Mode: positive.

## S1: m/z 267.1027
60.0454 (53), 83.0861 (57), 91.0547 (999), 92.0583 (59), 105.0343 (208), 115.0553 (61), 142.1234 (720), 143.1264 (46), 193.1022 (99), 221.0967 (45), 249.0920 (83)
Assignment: Ion formula probably C17H15O3+. Eluted at 8.4 min.
Assigned peaks: 91.0547 C7H7+ | 105.0343 C7H5O+ | 115.0553 C9H7+ | 193.1022 C15H13+ (C2H2O3 lost) | 221.0967 C16H13O+ (CH2O2 lost) | 249.0920 C17H13O2+ (H2O lost)

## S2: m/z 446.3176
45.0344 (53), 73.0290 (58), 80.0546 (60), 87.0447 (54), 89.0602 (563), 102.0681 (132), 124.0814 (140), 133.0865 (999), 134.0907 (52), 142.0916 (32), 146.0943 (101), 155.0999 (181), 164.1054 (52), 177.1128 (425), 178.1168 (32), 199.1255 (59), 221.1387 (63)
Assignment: By mass alone: 133.0865 C6H13O3+, 89.0602 C4H9O2+, 87.0447 C4H7O2+, 73.0290 C3H5O2+, 45.0344 C2H5O+. Often a marker: 133.0865 (polyethylene glycol unit), 89.0602 (polyethylene glycol unit); isomers are possible. Eluted at 10.4 min.

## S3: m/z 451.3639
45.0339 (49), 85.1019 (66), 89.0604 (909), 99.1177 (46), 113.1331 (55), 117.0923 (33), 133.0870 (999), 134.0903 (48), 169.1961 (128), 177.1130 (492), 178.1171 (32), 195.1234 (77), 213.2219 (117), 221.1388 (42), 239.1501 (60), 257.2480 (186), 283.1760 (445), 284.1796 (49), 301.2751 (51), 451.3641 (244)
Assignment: Tentatively Hexaethylene glycol monododecyl ether, CCCCCCCCCCCCOCCOCCOCCOCCOCCOCCO or a related isomer (C24H50O7, [M+H]+). Eluted at 10.5 min.
Candidates for C24H50O7 [M+H]+, with the chance of each: 55% Hexaethylene glycol monododecyl ether, CCCCCCCCCCCCOCCOCCOCCOCCOCCOCCO | 45% something else
Assigned peaks: 45.0339 C2H5O+ | 85.1019 C6H13+ | 99.1177 C7H15+ | 113.1331 C8H17+ | 169.1961 C12H25+ | 195.1234 C8H19O5+ | 213.2219 C14H29O+ | 239.1501 C10H23O6+ | 257.2480 C16H33O2+ | 283.1760 C12H27O7+ | 301.2751 C18H37O3+ | 451.3641 C24H51O7+ precursor

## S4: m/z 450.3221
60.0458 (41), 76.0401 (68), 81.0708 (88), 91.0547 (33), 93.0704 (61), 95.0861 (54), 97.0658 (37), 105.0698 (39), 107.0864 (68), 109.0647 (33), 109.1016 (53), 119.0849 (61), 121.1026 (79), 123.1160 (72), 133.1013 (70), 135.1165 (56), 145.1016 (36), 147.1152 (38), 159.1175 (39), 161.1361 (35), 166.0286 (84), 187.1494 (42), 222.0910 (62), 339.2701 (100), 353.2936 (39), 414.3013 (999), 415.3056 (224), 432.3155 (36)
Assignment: Tentatively glycodeoxycholic acid, CC(CCC(=O)NCC(=O)O)C1CCC2C3CCC4CC(O)CCC4(C)C3CC(O)C12C (C26H43NO5, [M+H]+). Likely class: Steroids and steroid derivatives. Eluted at 8.5 min.
Candidates for C26H43NO5 [M+H]+, with the chance of each: 66% glycodeoxycholic acid, CC(CCC(=O)NCC(=O)O)C1CCC2C3CCC4CC(O)CCC4(C)C3CC(O)C12C | 5% Glycoursodeoxycholic acid, CC(CCC(=O)NCC(=O)O)C1CCC2C3C(O)CC4CC(O)CCC4(C)C3CCC12C | 29% something else
Assigned peaks: 76.0401 C2H6NO2+ | 81.0708 C6H9+ | 93.0704 C7H9+ | 95.0861 C7H11+ | 107.0864 C8H11+ | 109.1016 C8H13+ | 121.1026 C9H13+ | 133.1013 C10H13+ | 135.1165 C10H15+ | 187.1494 C14H19+ | 339.2701 C24H35O+ | 414.3013 C26H40NO3+ (2 H2O lost)

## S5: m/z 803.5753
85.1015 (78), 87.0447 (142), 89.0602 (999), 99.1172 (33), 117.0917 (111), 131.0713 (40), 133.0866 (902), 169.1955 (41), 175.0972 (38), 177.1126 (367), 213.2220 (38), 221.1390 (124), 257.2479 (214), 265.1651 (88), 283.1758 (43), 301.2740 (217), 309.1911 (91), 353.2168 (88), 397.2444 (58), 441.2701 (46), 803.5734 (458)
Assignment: Ion C40H83O15+, likely [M+H]+ of C40H82O15; structure open. Likely class: Organooxygen compounds. Eluted at 10.4 min.
Candidates for C40H82O15 [M+H]+, with the chance of each: 44% CCCCCCCCCCCCOCCOCCOCCOCCOCCOCCOCCOCCOCCOCCOCCOCCOCCOCCO | 56% something else
Assigned peaks: 85.1015 C6H13+ | 87.0447 C4H7O2+ | 89.0602 C4H9O2+ | 117.0917 C6H13O2+ | 131.0713 C6H11O3+ | 133.0866 C6H13O3+ | 169.1955 C12H25+ | 177.1126 C8H17O4+ | 221.1390 C10H21O5+ | 257.2479 C16H33O2+ | 265.1651 C12H25O6+ | 283.1758 C12H27O7+ | 301.2740 C18H37O3+ | 309.1911 C14H29O7+ | 397.2444 C18H37O9+ | 441.2701 C20H41O10+ | 803.5734 C40H83O15+ precursor

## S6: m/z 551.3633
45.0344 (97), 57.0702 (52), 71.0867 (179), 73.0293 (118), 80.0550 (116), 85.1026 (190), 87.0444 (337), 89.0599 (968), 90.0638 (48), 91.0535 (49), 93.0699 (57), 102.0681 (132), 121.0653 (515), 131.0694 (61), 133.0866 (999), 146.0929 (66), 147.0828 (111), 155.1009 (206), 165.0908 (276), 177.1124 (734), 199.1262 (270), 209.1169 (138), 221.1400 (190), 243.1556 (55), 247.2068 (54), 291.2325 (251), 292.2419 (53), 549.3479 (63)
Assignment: By mass alone: 146.0929 C5H12N3O2+, 133.0866 C6H13O3+, 121.0653 C8H9O+, 93.0699 C7H9+, 89.0599 C4H9O2+, 87.0444 C4H7O2+, 73.0293 C3H5O2+, 57.0702 C4H9+, 45.0344 C2H5O+. Often a marker: 133.0866 (polyethylene glycol unit), 89.0599 (polyethylene glycol unit); isomers are possible. Eluted at 10.0 min.

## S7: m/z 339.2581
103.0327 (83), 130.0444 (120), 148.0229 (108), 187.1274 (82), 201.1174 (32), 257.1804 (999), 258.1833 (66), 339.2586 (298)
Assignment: Formula candidates: C18H35N4S+, score 0.72. Top candidate: [M+H]+ of C18H34N4S. Assuming C18H35N4S+: assigned ions: 257.1804 C12H25N4S+, 187.1274 C9H19N2S+, 148.0229 C8H6NS+, 130.0444 C4H8N3S+, 103.0327 C3H7N2S+. Eluted at 8.9 min.

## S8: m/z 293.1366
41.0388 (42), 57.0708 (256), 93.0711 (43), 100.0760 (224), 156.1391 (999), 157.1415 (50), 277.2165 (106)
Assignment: By mass alone: 156.1391 C9H18NO+, 100.0760 C5H10NO+, 57.0708 C4H9+. Eluted at 9.3 min.

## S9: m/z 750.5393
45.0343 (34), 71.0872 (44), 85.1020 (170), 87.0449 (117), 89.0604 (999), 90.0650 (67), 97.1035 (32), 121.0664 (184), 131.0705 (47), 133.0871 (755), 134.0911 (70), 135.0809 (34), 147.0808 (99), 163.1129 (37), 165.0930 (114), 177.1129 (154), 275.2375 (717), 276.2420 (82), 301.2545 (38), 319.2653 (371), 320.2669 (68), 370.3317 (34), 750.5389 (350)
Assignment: By mass alone: 133.0871 C6H13O3+, 89.0604 C4H9O2+, 87.0449 C4H7O2+, 85.1020 C6H13+. Often a marker: 133.0871 (polyethylene glycol unit), 89.0604 (polyethylene glycol unit); isomers are possible. Eluted at 10.7 min.

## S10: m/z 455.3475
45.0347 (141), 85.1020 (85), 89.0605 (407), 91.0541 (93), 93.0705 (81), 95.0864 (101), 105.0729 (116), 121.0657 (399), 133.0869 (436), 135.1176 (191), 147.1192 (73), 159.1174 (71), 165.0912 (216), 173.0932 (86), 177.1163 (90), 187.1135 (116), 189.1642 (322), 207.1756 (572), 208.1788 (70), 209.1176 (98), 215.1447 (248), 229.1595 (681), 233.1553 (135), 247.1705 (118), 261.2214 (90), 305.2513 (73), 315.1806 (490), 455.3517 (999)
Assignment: By mass alone: 173.0932 C7H13N2O3+, 159.1174 C12H15+, 135.1176 C10H15+, 133.0869 C6H13O3+, 121.0657 C8H9O+, 95.0864 C7H11+, 93.0705 C7H9+, 91.0541 C7H7+, 89.0605 C4H9O2+, 85.1020 C6H13+. Often a marker: 133.0869 (polyethylene glycol unit), 89.0605 (polyethylene glycol unit); isomers are possible. Eluted at 10.6 min.

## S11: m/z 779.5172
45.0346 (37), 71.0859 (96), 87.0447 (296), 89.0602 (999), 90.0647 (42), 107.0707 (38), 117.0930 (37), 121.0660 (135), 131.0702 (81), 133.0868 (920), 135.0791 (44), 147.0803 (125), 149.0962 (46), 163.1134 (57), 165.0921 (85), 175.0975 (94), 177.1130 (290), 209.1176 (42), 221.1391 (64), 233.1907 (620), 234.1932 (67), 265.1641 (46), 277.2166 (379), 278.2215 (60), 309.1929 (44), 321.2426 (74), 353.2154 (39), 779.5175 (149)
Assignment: Tentatively Triton X-100.13, CC(C)(C)CC(C)(C)c1ccc(OCCOCCOCCOCCOCCOCCOCCOCCOCCOCCOCCOCCOCCO)cc1 (C40H74O14, [M+H]+). Likely class: Benzene and substituted derivatives. Eluted at 9.8 min.
Candidates for C40H74O14 [M+H]+, with the chance of each: 52% Triton X-100.13, CC(C)(C)CC(C)(C)c1ccc(OCCOCCOCCOCCOCCOCCOCCOCCOCCOCCOCCOCCOCCO)cc1 | 5% CCCCCCCCc1ccc(OCCOCCOCCOCCOCCOCCOCCOCCOCCOCCOCCOCCOCCO)cc1 | 43% something else
Assigned peaks: 71.0859 C5H11+ | 87.0447 C4H7O2+ | 89.0602 C4H9O2+ | 121.0660 C8H9O+ | 131.0702 C6H11O3+ | 133.0868 C6H13O3+ | 147.0803 C10H11O+ | 149.0962 C10H13O+ | 163.1134 C11H15O+ | 165.0921 C10H13O2+ | 175.0975 C8H15O4+ | 177.1130 C8H17O4+ | 209.1176 C12H17O3+ | 221.1391 C10H21O5+ | 233.1907 C16H25O+ | 277.2166 C18H29O2+ | 309.1929 C14H29O7+ | 321.2426 C20H33O3+ | 779.5175 C40H75O14+ precursor

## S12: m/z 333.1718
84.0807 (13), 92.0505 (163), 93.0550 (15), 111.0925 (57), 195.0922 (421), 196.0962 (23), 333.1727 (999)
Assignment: By mass alone: 111.0925 C6H11N2+, 92.0505 C6H6N+. Eluted at 8.6 min.

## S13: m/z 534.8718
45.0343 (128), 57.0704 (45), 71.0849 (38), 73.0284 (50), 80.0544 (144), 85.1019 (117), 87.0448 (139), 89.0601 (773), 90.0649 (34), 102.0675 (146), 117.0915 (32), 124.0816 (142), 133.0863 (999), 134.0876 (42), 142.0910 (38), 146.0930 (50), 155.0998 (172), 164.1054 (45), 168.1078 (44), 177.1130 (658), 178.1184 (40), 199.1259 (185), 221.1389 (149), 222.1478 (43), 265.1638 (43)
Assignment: By mass alone: 146.0930 C5H12N3O2+, 89.0601 C4H9O2+, 87.0448 C4H7O2+, 85.1019 C6H13+, 73.0284 C3H5O2+, 45.0343 C2H5O+. Often a marker: 89.0601 (polyethylene glycol unit); isomers are possible. Eluted at 10.3 min.

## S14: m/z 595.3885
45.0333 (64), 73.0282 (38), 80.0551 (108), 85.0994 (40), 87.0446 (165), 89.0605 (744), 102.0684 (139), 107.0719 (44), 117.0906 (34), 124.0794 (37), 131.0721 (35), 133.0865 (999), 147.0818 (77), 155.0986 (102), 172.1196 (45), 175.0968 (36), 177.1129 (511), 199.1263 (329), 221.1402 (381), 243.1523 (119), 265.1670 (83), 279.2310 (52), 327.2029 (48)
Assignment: By mass alone: 133.0865 C6H13O3+, 89.0605 C4H9O2+, 87.0446 C4H7O2+, 45.0333 C2H5O+. Often a marker: 133.0865 (polyethylene glycol unit), 89.0605 (polyethylene glycol unit); isomers are possible. Eluted at 9.6 min.

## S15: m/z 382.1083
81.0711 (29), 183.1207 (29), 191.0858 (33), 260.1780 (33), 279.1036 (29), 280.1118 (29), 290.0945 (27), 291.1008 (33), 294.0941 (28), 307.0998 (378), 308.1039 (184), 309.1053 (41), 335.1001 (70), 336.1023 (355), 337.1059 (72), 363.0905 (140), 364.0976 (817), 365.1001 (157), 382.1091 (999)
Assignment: Neutral losses: H2O to 364.0976. Formula candidates: C16H20N3O6S+, score 0.28. Eluted at 8.9 min.

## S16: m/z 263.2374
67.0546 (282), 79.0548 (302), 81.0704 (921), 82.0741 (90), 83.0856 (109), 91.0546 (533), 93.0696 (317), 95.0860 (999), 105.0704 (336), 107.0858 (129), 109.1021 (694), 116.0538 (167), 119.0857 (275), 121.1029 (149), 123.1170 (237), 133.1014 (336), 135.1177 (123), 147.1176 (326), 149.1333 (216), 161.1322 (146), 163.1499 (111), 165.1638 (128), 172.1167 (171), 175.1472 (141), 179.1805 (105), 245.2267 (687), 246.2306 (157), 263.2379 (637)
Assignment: Ion formula C18H31O+; adduct and structure open. Eluted at 9.8 min.
Assigned peaks: 67.0546 C5H7+ | 79.0548 C6H7+ | 81.0704 C6H9+ | 83.0856 C6H11+ | 91.0546 C7H7+ | 93.0696 C7H9+ | 95.0860 C7H11+ | 105.0704 C8H9+ | 107.0858 C8H11+ | 109.1021 C8H13+ | 119.0857 C9H11+ | 123.1170 C9H15+ | 133.1014 C10H13+ | 135.1177 C10H15+ | 147.1176 C11H15+ | 149.1333 C11H17+ | 163.1499 C12H19+ | 165.1638 C12H21+ (C6H10O lost) | 179.1805 C13H23+ (C5H8O lost) | 245.2267 C18H29+ (H2O lost) | 263.2379 C18H31O+ precursor

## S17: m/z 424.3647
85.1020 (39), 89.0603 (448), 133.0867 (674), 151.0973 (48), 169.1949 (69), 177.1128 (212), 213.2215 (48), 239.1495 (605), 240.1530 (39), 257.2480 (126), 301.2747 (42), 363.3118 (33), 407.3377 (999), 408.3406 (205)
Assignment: Likely Laureth-5, CCCCCCCCCCCCOCCOCCOCCOCCOCCO or a close isomer (C22H46O6, [M+NH4]+). Likely class: Organooxygen compounds. Eluted at 10.5 min.
Candidates for C22H46O6 [M+NH4]+, with the chance of each: 75% Laureth-5, CCCCCCCCCCCCOCCOCCOCCOCCOCCO | 4% CCCCCCCCCCC(C)OCCOCCOCCOCCOCCO | 21% something else
Assigned peaks: 151.0973 C6H15O4+ | 169.1949 C12H25+ | 213.2215 C14H29O+ | 239.1495 C10H23O6+ | 407.3377 C22H47O6+ (NH3 lost)

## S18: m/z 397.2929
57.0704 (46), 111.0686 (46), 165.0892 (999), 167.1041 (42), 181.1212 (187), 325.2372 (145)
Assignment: Unknown. Eluted at 11.0 min.

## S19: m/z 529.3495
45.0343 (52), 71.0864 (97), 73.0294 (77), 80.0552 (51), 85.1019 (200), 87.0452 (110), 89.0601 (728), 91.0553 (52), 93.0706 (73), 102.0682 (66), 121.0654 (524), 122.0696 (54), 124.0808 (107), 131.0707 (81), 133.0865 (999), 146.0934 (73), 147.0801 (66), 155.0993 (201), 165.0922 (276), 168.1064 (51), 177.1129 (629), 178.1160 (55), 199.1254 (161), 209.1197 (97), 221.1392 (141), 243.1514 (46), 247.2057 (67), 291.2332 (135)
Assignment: By mass alone: 165.0922 C10H13O2+, 133.0865 C6H13O3+, 121.0654 C8H9O+, 93.0706 C7H9+, 91.0553 C7H7+, 89.0601 C4H9O2+, 87.0452 C4H7O2+, 85.1019 C6H13+, 73.0294 C3H5O2+, 71.0864 C5H11+, 45.0343 C2H5O+. Often a marker: 133.0865 (polyethylene glycol unit), 89.0601 (polyethylene glycol unit); isomers are possible. Eluted at 10.0 min.

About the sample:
Source: Streptomyces sp. BRA-346
Instrument: ESI-qQTOF Impact II
Preparation in this study: Ethyl acetate extraction of 7-day cultures in A1 medium, resuspended in DMSO; BEH C18 UPLC, Bruker Impact II qTOF, positive mode, data-dependent MS/MS.
Sample: extract: ethyl acetate crude extract; dose: 50 uM; treatment: sodium butyrate; method: positive mode UPLC-MS/MS
Study: Streptomyces sp. BRA-346 ChemicalElicitation Sup
